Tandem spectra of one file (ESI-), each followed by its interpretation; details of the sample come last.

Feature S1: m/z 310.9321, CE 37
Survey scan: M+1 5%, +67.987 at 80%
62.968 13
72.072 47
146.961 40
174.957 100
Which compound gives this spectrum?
Likely inorganic or metal-containing ion. RT 2250 s.

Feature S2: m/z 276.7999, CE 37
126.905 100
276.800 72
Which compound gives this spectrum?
Likely inorganic or metal-containing ion. RT 2253 s.

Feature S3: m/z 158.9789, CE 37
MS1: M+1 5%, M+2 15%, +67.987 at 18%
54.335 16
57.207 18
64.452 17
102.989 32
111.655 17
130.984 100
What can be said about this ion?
Reads as magnesium adduct ion (MgC3H3O6-). RT 2254 s.

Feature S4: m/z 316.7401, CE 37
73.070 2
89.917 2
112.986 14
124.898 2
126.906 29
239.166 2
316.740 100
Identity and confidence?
Likely inorganic or metal-containing ion. RT 2256 s.

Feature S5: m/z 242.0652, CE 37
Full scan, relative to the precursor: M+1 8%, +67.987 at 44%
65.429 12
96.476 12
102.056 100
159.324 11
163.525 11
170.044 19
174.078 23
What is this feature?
C8H13NNaO6-; most likely C7H13NO4 as [M-H+HCOONa]-. No structure assigned. Likely class: Carboxylic acids and derivatives. Another ion of the same compound would help confirm this. RT 2256 s.
Peak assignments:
- 102.056 = C4H8NO2-
- 170.044 = C5H9NNaO4-
- 174.078 = C7H12NO4-

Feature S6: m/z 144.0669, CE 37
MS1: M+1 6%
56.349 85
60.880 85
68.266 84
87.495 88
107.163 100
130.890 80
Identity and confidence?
Composition C6H10NO3-; not identified further. A better scan would help confirm this. Some main peaks are unassigned, so the spectrum may be mixed. RT 2257 s.

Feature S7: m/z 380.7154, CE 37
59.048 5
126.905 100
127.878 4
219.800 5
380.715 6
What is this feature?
Likely inorganic or metal-containing ion. RT 2259 s.

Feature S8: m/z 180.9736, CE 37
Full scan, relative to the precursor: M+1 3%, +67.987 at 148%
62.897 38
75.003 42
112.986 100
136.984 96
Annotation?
Likely inorganic or metal-containing ion. RT 2260 s.

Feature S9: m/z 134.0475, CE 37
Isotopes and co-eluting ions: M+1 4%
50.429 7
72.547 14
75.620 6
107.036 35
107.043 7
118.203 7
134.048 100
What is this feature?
Composition C5H4N5-; not identified further. A better scan would help confirm this. RT 2261 s.

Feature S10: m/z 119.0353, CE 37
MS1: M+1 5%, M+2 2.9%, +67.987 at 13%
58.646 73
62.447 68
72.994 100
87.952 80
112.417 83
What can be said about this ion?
Composition C4H7O4-; not identified further. A better scan would help confirm this. Some main peaks are unassigned, so the spectrum may be mixed. RT 2263 s.

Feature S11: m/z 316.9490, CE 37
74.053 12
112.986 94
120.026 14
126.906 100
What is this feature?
Likely inorganic or metal-containing ion. The spectrum may be mixed. RT 2264 s.

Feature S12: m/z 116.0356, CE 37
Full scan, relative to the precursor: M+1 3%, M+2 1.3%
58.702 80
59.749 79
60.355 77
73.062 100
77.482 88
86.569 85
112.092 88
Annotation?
Tentative composition C4H6NO3-. A better scan would help confirm this. Some main peaks are unassigned, so the spectrum may be mixed. RT 2265 s.

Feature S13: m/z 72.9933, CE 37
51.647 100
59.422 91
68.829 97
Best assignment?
Tentative composition C2HO3-. A better scan would help confirm this. Some main peaks are unassigned, so the spectrum may be mixed. RT 2266 s.

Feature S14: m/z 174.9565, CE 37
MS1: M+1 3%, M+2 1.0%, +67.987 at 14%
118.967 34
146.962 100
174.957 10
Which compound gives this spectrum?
Likely inorganic or metal-containing ion. RT 2267 s.

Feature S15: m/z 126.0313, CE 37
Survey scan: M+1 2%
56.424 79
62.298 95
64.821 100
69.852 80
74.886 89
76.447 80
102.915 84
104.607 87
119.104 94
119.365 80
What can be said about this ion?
Tentative composition C4H4N3O2-. Some main peaks are unassigned, so the spectrum may be mixed. RT 2267 s.

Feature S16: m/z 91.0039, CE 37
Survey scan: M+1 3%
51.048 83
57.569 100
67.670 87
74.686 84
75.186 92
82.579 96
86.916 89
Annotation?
Tentative composition C2H3O4-. Another ion of the same compound would help confirm this. Some main peaks are unassigned, so the spectrum may be mixed. RT 2269 s.

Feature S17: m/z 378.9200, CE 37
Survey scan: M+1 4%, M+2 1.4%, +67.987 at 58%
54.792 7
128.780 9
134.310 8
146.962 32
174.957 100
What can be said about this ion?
Likely inorganic or metal-containing ion. A better scan would help confirm this. RT 2272 s.

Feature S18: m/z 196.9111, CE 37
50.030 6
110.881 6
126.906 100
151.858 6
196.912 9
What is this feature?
Likely inorganic or metal-containing ion. RT 2273 s.

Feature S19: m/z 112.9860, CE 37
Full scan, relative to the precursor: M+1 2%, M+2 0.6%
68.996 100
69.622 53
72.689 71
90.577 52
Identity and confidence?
Composition C2F3O2-; not identified further. A better scan would help confirm this. Some main peaks are unassigned, so the spectrum may be mixed. RT 2274 s.

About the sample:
Organism or sample type: Mus musculus
Acquired on: Thermo Q Exactive Plus Orbitrap
Treatment: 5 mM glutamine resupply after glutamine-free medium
Time: 60 min after glutamine
Material: primary hepatocytes
Genotype: wild type
Sample: chromatography: Other; HILICpak VT50 2D column (150 mm x 2.0 mm, 5 µm particle size, Shodex, Japan)
Project: GLS2KO vs WT mouse hepatocytes
